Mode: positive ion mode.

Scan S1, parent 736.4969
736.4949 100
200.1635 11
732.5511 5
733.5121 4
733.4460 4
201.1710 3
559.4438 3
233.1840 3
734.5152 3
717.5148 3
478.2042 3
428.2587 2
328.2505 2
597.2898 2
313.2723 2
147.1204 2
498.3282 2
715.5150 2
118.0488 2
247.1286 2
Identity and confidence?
Tentative composition C41H71NO8P+. This scan alone may not settle the call. Elutes at 9.1 min.

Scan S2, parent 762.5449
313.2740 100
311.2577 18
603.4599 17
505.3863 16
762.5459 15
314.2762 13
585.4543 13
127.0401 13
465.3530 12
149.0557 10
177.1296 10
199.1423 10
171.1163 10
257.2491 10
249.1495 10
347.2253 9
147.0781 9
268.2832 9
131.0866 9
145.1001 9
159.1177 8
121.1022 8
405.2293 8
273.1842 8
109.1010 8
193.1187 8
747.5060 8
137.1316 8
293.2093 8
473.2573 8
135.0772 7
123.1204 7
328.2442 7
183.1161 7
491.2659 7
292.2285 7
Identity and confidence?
Tentative composition C44H77NO7P+. Elutes at 9.2 min.
Annotated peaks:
  762.5459 C44H77NO7P+ precursor
  313.2740 C19H37O3+
  311.2577 C19H35O3+
  293.2093 C18H29O3+
  292.2285 C18H30NO2+
  273.1842 C18H25O2+
  257.2491 C16H33O2+
  249.1495 C15H21O3+
  183.1161 C14H15+
  171.1163 C13H15+
  159.1177 C12H15+
  145.1001 C11H13+
  137.1316 C10H17+
  121.1022 C9H13+
  109.1010 C8H13+

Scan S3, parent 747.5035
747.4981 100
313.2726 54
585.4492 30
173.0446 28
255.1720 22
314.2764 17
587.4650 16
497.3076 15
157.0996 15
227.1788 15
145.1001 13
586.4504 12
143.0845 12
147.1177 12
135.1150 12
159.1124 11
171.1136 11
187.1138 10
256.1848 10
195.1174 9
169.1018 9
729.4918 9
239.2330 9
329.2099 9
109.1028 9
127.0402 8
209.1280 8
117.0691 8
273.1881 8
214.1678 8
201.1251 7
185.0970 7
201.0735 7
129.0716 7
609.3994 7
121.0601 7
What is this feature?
Mass differences fit H2O to 729.4918, C6H10O5 to 585.4492. By mass alone: 169.1018 C13H13+, 147.1177 C11H15+. Formula: undetermined. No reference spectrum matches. Elutes at 9.2 min.

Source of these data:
Organism: Cyanobacteria
MS platform: maXis
Study: Cyanobacteria Plate 32 33 34
Accession: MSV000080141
